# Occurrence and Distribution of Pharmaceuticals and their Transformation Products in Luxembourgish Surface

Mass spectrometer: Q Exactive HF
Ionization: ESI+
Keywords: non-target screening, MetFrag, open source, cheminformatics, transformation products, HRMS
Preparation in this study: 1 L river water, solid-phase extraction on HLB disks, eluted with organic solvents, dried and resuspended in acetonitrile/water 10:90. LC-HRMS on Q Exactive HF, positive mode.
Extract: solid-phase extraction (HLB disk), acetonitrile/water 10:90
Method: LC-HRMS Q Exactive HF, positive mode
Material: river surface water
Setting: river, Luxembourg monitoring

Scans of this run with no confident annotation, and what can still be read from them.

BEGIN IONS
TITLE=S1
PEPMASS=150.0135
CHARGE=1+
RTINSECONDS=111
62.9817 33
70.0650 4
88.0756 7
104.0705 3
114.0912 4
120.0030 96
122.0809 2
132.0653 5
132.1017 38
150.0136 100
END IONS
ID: Losses from the precursor: CH2O to 120.0030.

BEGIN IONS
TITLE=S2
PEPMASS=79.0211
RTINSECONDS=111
61.0107 19 C2H5S+ loss of H2O
62.0185 4
62.9899 2
63.9977 51
79.0211 100 precursor
END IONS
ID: Best structure, with high confidence: Dimethyl sulfoxide, C[S+](C)[O-] (C2H6OS, [M+H]+).
Structure candidates for C2H6OS [M+H]+, most likely first: Dimethyl sulfoxide, C[S+](C)[O-]: 90% | not listed: 10%

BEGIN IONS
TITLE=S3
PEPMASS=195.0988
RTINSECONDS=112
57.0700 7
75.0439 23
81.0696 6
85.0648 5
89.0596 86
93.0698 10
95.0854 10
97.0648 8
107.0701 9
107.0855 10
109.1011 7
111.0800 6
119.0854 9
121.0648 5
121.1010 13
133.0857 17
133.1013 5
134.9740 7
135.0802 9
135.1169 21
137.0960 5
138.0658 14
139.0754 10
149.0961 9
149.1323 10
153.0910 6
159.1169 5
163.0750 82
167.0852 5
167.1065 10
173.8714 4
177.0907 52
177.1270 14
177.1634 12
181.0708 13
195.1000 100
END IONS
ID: Best ion formula, uncertain: C9H16NaO3+. The call may need more than this one scan.

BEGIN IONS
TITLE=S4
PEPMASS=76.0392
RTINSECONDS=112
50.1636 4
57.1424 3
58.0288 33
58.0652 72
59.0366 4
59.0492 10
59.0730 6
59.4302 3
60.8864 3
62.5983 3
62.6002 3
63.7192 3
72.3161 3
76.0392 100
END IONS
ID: Composition C2H6NO2+; not identified further.

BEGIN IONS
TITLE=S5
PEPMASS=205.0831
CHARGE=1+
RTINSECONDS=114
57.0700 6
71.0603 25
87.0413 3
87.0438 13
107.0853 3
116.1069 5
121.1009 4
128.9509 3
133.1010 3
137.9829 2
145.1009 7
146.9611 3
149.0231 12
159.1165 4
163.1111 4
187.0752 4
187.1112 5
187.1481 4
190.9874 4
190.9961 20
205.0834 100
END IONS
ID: Composition C10H14NaO3+; not identified further. This ion alone may not settle the call.

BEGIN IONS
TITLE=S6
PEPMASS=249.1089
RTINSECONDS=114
79.0541 3
118.0775 7
121.1009 2
133.1010 3
147.1165 3
150.0674 17 C9H10O2+•
151.1116 2
160.1243 4
161.0958 100 C11H13O+ loss of CH5NaO3
165.1271 3
175.1114 2
176.1192 11
189.1268 2
189.1633 5
191.1426 3
204.9845 4
213.1634 2
231.1738 26
234.9511 41
234.9948 4
249.1091 60 precursor
END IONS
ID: C12H18NaO4+; most likely C12H18O4 as [M+Na]+. No structure assigned. This ion alone may not settle the call.

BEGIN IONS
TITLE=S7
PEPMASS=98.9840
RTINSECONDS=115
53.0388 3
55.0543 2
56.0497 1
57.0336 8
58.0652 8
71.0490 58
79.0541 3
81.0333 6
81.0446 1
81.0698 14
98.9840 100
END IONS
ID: Unassigned.

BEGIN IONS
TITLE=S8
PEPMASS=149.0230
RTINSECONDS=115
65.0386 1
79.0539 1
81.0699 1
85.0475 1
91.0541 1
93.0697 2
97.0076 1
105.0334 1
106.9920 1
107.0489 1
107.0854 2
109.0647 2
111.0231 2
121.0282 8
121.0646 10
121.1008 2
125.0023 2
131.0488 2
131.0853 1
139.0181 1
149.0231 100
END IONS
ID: Composition C8H5O3+; not identified further. A better scan would help confirm this.

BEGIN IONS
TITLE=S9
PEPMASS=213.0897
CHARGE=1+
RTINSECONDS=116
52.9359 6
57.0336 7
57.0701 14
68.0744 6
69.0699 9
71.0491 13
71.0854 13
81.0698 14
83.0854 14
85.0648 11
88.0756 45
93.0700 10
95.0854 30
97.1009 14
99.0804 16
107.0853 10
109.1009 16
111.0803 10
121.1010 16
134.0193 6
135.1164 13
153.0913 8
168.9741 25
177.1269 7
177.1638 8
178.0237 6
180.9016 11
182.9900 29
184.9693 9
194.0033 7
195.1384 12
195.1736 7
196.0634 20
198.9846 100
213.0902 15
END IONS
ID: Losses from the precursor: NH3 to 196.0634. By mass alone: 135.1164 C10H15+, 121.1010 C9H13+, 111.0803 C7H11O+, 109.1009 C8H13+, 107.0853 C8H11+, 99.0804 C6H11O+, 95.0854 C7H11+, 93.0700 C7H9+, 88.0756 C4H10NO+, 85.0648 C5H9O+, 83.0854 C6H11+, 81.0698 C6H9+, 71.0854 C5H11+, 71.0491 C4H7O+, 69.0699 C5H9+, 57.0701 C4H9+, 57.0336 C3H5O+.

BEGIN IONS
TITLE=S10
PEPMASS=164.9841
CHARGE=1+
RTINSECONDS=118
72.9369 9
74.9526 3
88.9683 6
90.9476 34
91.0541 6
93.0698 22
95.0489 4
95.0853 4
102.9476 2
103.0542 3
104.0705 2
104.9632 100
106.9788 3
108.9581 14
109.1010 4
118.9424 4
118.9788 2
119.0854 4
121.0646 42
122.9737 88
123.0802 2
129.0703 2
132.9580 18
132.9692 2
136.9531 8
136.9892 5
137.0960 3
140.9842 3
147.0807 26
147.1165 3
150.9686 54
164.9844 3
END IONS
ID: Reads as iron adduct ion (FeC3H9O4+).

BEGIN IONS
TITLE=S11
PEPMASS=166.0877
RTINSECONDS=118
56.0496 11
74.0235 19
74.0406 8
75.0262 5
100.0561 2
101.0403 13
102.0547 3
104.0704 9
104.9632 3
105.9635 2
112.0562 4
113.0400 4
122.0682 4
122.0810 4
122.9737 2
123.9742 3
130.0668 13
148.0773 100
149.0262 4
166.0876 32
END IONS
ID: Losses from the precursor: H2O to 148.0773, 2 H2O to 130.0668. By mass alone: 104.0704 C4H10NO2+, 74.0235 C2H4NO2+, 56.0496 C3H6N+.

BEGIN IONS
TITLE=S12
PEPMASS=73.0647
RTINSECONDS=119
53.0023 4
53.0387 4
55.0180 2
55.0543 100 C4H7+ loss of H2O
73.0647 84 precursor
END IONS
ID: C4H9O+; most likely C4H8O as [M+H]+. No structure assigned.
Structure candidates for C4H8O [M+H]+, most likely first: Tetrahydrofuran, C1CCOC1: 25% | Butanone, CCC(C)=O: 8% | 2-methylpropanal, CC(C)C=O: 6% | Cyclobutanol, OC1CCC1: 3% | not listed: 58%

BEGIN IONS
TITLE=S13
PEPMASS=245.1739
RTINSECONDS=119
57.0699 16 C4H9+
87.0440 20 C4H7O2+
109.9107 4
115.0388 100 C5H7O3+
121.0646 4 C8H9O+
133.0493 12 C5H9O4+
164.8735 3
197.0919 4
213.7483 4
215.1024 10
227.1784 4
END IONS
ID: C13H25O4+; most likely C13H24O4 as [M+H]+. No structure assigned.

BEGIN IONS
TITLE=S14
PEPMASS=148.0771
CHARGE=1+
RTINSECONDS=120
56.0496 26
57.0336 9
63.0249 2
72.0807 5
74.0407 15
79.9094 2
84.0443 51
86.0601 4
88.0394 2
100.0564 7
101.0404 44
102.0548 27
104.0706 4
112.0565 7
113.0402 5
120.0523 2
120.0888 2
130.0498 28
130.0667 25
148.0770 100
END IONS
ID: Losses from the precursor: H2O to 130.0667, 2 H2O to 112.0565. By mass alone: 86.0601 C4H8NO+, 72.0807 C4H10N+, 57.0336 C3H5O+, 56.0496 C3H6N+.

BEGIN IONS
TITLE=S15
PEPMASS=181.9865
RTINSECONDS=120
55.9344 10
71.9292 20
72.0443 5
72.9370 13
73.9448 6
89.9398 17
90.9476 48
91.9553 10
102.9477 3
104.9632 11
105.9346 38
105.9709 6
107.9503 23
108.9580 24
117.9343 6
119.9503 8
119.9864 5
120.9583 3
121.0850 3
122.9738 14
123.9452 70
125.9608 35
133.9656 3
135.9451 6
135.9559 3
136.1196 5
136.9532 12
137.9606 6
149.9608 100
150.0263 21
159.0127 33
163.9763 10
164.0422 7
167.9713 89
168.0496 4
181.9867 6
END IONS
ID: Reads as inorganic or metal-containing ion.

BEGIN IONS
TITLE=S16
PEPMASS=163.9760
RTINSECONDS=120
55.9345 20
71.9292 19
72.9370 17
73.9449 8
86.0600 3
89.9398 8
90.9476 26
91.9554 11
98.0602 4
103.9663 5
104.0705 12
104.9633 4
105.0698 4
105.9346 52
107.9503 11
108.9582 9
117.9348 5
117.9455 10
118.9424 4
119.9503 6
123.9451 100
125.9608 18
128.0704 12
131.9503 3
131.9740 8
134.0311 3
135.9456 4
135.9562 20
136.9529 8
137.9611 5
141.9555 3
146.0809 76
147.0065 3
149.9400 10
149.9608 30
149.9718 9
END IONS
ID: Reads as inorganic or metal-containing ion.
